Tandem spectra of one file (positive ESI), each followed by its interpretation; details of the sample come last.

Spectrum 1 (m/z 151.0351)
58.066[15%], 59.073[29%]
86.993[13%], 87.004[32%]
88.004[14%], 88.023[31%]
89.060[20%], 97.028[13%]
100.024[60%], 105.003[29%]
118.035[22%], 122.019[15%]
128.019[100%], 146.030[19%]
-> Likely magnesium adduct ion: MgC5H7N2O2+. (p = 0.64). RT 4.8 min.

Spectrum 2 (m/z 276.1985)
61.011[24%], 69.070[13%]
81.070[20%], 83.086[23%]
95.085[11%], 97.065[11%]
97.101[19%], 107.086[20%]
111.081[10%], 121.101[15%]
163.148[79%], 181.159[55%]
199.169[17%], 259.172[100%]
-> Ranked ion formulas (unconfirmed): C14H30NO2S+ (score 0.78, explains 97%). Top candidate: [M+H]+ of C14H29NO2S. Mass differences fit NH3 to 259.172. By mass alone: 97.101 C7H13+, 83.086 C6H11+, 69.070 C5H9+. RT 4.8 min.

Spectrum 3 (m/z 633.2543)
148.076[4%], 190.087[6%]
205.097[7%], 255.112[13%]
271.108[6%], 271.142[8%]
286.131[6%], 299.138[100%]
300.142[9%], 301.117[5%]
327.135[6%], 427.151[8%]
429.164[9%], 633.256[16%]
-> Ion formula probably C33H37N4O9+. (p = 0.66). RT 5.0 min.

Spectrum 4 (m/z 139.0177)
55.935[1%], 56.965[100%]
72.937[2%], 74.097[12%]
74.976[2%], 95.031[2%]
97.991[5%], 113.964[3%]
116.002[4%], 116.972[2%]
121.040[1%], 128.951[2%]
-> Reads as inorganic or metal-containing ion. (p = 0.80). RT 4.8 min.

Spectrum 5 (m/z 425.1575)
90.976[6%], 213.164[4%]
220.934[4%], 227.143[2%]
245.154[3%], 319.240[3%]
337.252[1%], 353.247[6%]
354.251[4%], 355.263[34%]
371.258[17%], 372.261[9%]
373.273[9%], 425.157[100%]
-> Ion formula probably C22H26NaO7+. This ion alone may not settle the call. RT 4.9 min.

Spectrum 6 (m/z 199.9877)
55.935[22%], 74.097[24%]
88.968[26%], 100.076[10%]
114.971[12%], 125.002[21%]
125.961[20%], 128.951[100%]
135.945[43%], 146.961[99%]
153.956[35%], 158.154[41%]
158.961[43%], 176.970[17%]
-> Reads as inorganic or metal-containing ion. (p = 0.80). RT 4.9 min.

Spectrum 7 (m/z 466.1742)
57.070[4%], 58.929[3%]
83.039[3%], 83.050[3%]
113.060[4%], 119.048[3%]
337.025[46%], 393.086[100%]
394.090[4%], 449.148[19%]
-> Ranked ion formulas (unconfirmed): C28H24N3O4+ (score 0.37, explains 84%). Mass differences fit NH3 to 449.148. RT 4.9 min.

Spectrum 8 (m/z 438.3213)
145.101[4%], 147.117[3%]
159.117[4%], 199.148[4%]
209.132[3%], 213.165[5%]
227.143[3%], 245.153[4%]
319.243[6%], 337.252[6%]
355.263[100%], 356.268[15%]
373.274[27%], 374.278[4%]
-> Ion formula probably C25H44NO5+. (p = 0.59). RT 5.0 min.

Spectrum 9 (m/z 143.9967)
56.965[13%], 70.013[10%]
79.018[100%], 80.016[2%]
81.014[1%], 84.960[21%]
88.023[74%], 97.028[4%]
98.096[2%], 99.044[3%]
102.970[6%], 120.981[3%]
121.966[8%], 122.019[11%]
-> Reads as inorganic or metal-containing ion. This scan alone may not settle the call. (p = 0.78). RT 4.8 min.

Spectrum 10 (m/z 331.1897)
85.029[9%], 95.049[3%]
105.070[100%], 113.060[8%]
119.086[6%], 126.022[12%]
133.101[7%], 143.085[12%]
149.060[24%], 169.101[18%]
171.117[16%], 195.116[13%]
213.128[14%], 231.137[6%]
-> Ion formula probably C20H27O4+. This scan alone may not settle the call. (p = 0.61). RT 5.0 min.

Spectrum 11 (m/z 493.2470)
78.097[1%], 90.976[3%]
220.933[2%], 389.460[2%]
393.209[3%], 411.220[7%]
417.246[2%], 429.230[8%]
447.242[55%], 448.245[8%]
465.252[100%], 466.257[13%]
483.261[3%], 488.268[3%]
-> Ranked ion formulas (unconfirmed): C32H33N2O3+ (score 0.35, explains 59%). Mass differences fit CO to 465.252, CH2O2 to 447.242. RT 5.0 min.

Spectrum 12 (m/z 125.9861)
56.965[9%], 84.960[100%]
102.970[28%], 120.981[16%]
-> Likely calcium adduct ion: CaC3H4NO2+. (p = 0.65). RT 4.9 min.

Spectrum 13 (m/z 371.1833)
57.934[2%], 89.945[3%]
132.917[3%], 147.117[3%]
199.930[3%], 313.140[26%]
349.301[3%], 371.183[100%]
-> Ion formula probably C20H28NaO5+. (p = 0.72). RT 4.7 min.

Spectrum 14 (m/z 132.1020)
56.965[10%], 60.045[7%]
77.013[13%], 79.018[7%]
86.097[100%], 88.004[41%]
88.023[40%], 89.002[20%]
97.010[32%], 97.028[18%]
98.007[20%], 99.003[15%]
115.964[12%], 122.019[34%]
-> Ion C6H14NO2+, likely [M+H]+ of C6H13NO2; structure open. Much of the strong signal is not assigned to this ion. RT 4.9 min.

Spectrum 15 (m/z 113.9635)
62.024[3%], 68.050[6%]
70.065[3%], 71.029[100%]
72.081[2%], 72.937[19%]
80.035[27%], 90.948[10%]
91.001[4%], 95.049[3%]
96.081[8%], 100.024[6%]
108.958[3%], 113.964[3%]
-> Likely iron adduct ion: FeC2H4NO+. This scan alone may not settle the call. (p = 0.95). RT 4.7 min.
